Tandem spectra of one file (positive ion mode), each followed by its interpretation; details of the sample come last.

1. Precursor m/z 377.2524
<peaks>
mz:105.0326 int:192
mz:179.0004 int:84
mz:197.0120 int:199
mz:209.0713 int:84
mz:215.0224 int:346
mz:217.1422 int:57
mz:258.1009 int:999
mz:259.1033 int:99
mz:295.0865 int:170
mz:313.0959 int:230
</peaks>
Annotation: Ion formula probably C19H37O7+. A better scan would help confirm this. Much of the strong signal is not assigned to this ion. tR 4.5 min.

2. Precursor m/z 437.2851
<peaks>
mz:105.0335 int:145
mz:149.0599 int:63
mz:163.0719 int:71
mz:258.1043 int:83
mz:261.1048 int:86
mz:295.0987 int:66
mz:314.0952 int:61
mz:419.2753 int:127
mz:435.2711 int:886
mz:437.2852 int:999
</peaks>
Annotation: Tentative formulas, best first: C20H41N2O8+ (79% of fragment height). Top candidate: [M+H]+ of C20H40N2O8. If C20H41N2O8+: fragments: 419.2753 C20H39N2O7+, 163.0719 C5H11N2O4+, 149.0599 C9H9O2+, 105.0335 C7H5O+. Neutral losses: H2O to 419.2753. tR 4.5 min.

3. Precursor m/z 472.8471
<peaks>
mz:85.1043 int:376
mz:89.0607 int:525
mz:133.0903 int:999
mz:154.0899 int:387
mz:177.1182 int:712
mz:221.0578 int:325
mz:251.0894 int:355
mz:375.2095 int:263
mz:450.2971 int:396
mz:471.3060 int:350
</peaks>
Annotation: Low-mass fragments fit 89.0607 C4H9O2+. Commonly read as 89.0607 (polyethylene glycol unit), though other structures fit. tR 7.2 min.

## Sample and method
Species: Homo sapiens
Mass spectrometer: maXis
Preparation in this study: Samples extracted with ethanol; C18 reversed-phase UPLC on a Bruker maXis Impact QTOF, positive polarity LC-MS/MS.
Material: skin swab
Method: C18 RP-UPLC maXis Impact positive mode
Clinical group: healthy late preterm infant
